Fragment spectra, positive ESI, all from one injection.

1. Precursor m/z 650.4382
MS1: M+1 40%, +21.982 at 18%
650.4371 240 (C33H65NO9P+ (precursor))
359.0216 153
358.0266 80
357.0232 441
185.0777 53
184.0741 1000 (C5H15NO4P+)
125.0008 108 (C2H6O4P+)
86.0966 104 (C5H12N+)
Interpretation: Ion C33H65NO9P+, likely [M+H]+ of C33H64NO9P; structure open. Class: Glycerophospholipids. It comes off at 503 s. Energy setting: 15.

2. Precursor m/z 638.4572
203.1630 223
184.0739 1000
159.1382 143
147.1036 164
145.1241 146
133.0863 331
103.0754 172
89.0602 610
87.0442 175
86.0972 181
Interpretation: Likely multiply charged ion. This ion alone may not settle the call. The spectrum may be mixed. It comes off at 533 s. Energy setting: 15.

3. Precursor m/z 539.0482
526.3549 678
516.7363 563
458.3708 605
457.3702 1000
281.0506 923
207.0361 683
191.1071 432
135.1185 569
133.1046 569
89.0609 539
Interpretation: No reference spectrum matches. Formula: undetermined. The spectrum may be mixed. It comes off at 629 s. Energy setting: 15.

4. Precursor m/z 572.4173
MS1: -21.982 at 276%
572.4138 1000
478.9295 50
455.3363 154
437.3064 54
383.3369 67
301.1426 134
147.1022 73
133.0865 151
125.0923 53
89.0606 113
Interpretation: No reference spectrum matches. Formula: undetermined. It comes off at 546 s. Energy setting: 15.

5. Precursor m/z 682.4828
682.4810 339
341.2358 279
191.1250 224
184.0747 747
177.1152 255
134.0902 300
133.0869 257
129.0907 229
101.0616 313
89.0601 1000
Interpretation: Likely multiply charged ion. This ion alone may not settle the call. The spectrum may be mixed. It comes off at 530 s. Energy setting: 15.

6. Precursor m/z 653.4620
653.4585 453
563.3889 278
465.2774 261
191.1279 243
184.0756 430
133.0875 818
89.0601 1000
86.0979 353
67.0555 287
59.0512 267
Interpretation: Likely multiply charged ion. This ion alone may not settle the call. The spectrum may be mixed. It comes off at 522 s. Energy setting: 15.

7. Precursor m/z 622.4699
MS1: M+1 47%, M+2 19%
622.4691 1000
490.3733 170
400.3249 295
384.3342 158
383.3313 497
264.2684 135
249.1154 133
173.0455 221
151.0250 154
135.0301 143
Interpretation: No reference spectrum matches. Formula: undetermined. It comes off at 569 s. Energy setting: 15.

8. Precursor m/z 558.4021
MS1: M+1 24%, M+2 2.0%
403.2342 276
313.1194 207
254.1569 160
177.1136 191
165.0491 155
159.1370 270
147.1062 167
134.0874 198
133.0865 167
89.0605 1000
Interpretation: Likely multiply charged ion. This ion alone may not settle the call. It comes off at 518 s. Energy setting: 15.

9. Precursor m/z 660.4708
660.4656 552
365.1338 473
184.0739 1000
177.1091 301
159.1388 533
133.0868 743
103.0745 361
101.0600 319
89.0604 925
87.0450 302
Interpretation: Likely multiply charged ion. This ion alone may not settle the call. The spectrum may be mixed. It comes off at 534 s. Energy setting: 15.

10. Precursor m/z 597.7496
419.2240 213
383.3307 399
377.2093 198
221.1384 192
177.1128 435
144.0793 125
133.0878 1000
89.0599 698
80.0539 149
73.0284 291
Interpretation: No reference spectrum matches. Formula: undetermined. The spectrum may be mixed. It comes off at 624 s. Energy setting: 15.

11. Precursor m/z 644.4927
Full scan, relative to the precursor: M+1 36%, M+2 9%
644.4934 1000 (C32H70NO11+ (precursor))
627.4716 82 (C32H67O11+ loss of NH3)
460.2838 253
459.2799 917 (C20H43O11+)
265.1669 71
221.1394 79 (C10H21O5+)
184.0748 86 (C12H10NO+)
177.1133 303 (C8H17O4+)
133.0865 639 (C6H13O3+)
89.0608 696 (C4H9O2+)
Interpretation: Ion C32H70NO11+, likely [M+NH4]+ of C32H66O11; structure open. Class: Organooxygen compounds. It comes off at 554 s. Energy setting: 15.
Ranked candidates for C32H66O11 [M+NH4]+: CCCCCCCCCCCCOCCOCCOCCOCCOCCOCCOCCOCCOCCOCCO (0.37); CC(C)CC(C)CC(CC(C)C)OCCOCCOCCOCCOCCOCCOCCOCCOCCOCCO (0.06); CCCCCCCCCCC(C)OCCOCCOCCOCCOCCOCCOCCOCCOCCOCCO (in silico) (0.04); not listed (0.53)

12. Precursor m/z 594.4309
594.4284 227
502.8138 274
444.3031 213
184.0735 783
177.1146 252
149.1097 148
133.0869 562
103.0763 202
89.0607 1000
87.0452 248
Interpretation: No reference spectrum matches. Formula: undetermined. The spectrum may be mixed. It comes off at 542 s. Energy setting: 15.

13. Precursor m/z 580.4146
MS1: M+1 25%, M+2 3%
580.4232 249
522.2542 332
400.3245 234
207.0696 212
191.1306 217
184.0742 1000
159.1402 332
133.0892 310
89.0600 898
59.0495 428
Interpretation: Likely multiply charged ion. This ion alone may not settle the call. It comes off at 515 s. Energy setting: 15.

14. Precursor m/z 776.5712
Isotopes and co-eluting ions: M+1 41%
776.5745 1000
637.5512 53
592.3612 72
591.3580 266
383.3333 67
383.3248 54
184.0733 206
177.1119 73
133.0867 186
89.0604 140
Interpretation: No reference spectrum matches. Formula: undetermined. It comes off at 552 s. Energy setting: 15.

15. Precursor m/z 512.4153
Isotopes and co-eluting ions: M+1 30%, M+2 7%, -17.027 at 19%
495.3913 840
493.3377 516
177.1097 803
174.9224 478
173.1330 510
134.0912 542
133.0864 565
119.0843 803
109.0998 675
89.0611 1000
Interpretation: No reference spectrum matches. Formula: undetermined. Neutral losses: NH3 to 495.3913. It comes off at 579 s. Energy setting: 15.

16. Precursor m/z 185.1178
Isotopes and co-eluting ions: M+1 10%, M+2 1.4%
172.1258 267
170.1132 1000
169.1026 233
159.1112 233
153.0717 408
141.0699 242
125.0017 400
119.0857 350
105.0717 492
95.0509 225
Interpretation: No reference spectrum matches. Formula: undetermined. It comes off at 595 s. Energy setting: 15.

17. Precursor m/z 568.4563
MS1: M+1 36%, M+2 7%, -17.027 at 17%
568.4576 698 (C33H62NO6+ (precursor))
394.3691 107 (C25H48NO2+)
369.3558 215
368.3526 1000 (C23H46NO2+)
312.3011 108
311.2958 436 (C20H39O2+)
184.0747 49 (C12H10NO+)
123.1178 69 (C9H15+)
102.0917 53 (C5H12NO+)
81.0708 61 (C6H9+)
Interpretation: Ion C33H62NO6+, likely [M+H]+ of C33H61NO6; structure open. It comes off at 542 s. Energy setting: 15.
Ranked candidates for C33H61NO6 [M+H]+: CCCCCCCCCCCCCCCCCC(=O)OCCN1C(C)(C)CC(OC(=O)CCC(=O)O)CC1(C)C (in silico) (0.21); not listed (0.79)

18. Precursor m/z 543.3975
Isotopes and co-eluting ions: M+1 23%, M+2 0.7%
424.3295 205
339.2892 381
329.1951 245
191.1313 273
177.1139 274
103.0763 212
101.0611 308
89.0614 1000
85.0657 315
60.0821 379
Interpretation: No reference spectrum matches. Formula: undetermined. It comes off at 535 s. Energy setting: 15.

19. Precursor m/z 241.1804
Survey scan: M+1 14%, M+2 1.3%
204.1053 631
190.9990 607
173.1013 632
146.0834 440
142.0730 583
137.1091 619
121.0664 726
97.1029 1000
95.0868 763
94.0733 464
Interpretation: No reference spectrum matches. Formula: undetermined. It comes off at 594 s. Energy setting: 15.

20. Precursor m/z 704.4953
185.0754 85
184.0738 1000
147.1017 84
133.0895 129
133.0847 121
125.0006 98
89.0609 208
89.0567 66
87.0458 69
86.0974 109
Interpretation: Likely multiply charged ion. This ion alone may not settle the call. The spectrum may be mixed. It comes off at 525 s. Energy setting: 15.

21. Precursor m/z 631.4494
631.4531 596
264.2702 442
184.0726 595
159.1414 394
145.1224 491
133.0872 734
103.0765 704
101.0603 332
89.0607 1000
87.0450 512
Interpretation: Likely multiply charged ion. This ion alone may not settle the call. The spectrum may be mixed. It comes off at 522 s. Energy setting: 15.

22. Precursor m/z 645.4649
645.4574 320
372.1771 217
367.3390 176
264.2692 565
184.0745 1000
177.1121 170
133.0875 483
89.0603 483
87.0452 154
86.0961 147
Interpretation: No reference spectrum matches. Formula: undetermined. The spectrum may be mixed. It comes off at 549 s. Energy setting: 15.

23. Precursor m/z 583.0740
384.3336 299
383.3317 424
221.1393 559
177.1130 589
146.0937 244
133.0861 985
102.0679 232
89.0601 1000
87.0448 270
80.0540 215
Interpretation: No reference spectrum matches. Formula: undetermined. The spectrum may be mixed. It comes off at 625 s. Energy setting: 15.

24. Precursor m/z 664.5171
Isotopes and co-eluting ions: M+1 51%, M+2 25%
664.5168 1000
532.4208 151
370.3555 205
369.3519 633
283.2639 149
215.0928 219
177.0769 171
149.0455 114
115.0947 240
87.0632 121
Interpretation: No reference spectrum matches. Formula: undetermined. It comes off at 574 s. Energy setting: 15.

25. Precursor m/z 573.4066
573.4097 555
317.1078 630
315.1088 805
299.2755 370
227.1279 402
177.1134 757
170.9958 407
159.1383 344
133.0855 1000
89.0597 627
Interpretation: Likely multiply charged ion. This ion alone may not settle the call. The spectrum may be mixed. It comes off at 503 s. Energy setting: 15.

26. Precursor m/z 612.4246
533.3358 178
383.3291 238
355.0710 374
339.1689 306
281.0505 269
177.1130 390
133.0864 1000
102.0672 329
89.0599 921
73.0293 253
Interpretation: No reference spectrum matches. Formula: undetermined. The spectrum may be mixed. It comes off at 623 s. Energy setting: 15.

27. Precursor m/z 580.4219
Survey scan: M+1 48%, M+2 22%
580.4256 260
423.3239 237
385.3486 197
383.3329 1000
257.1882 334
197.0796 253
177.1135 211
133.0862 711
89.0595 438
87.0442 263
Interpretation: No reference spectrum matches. Formula: undetermined. It comes off at 570 s. Energy setting: 15.

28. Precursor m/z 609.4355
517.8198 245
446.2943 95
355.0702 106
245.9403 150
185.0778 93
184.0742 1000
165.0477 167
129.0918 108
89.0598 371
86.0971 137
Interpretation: Likely multiply charged ion. This ion alone may not settle the call. The spectrum may be mixed. It comes off at 524 s. Energy setting: 15.

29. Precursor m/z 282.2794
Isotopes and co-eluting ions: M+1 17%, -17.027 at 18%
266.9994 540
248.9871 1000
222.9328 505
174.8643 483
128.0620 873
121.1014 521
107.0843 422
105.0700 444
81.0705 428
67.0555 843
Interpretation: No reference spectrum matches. Formula: undetermined. It comes off at 570 s. Energy setting: 15.

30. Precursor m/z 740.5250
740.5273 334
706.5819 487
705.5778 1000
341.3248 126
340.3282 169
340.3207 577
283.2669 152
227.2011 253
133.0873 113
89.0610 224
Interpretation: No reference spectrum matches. Formula: undetermined. The spectrum may be mixed. It comes off at 546 s. Energy setting: 15.

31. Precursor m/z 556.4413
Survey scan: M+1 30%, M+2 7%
556.4418 382 (C28H62NO9+ (precursor))
541.4193 107
540.4172 474
539.4146 1000 (C28H59O9+ loss of NH3)
371.2281 234 (C16H35O9+)
357.0665 81
177.1136 229 (C8H17O4+)
133.0872 444 (C6H13O3+)
89.0604 731 (C4H9O2+)
71.0865 136 (C5H11+)
Interpretation: Tentatively Octaethylene glycol monododecyl ether, CCCCCCCCCCCCOCCOCCOCCOCCOCCOCCOCCOCCO or a related isomer (C28H58O9, [M+NH4]+). It comes off at 576 s. Energy setting: 15.
Ranked candidates for C28H58O9 [M+NH4]+: Octaethylene glycol monododecyl ether, CCCCCCCCCCCCOCCOCCOCCOCCOCCOCCOCCOCCO (0.60); not listed (0.40)

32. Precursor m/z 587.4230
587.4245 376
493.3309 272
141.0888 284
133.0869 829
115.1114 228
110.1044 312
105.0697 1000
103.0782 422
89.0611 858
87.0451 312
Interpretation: Likely multiply charged ion. This ion alone may not settle the call. The spectrum may be mixed. It comes off at 530 s. Energy setting: 15.

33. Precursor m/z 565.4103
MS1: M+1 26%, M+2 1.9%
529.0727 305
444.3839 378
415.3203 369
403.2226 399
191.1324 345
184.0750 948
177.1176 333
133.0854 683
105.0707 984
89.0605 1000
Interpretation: Likely multiply charged ion. This ion alone may not settle the call. It comes off at 531 s. Energy setting: 15.

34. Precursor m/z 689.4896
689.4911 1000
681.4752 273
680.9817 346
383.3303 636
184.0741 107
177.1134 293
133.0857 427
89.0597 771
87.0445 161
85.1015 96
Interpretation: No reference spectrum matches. Formula: undetermined. The spectrum may be mixed. It comes off at 633 s. Energy setting: 15.

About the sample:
Mass spectrometer: Waters SYNAPT G2-S
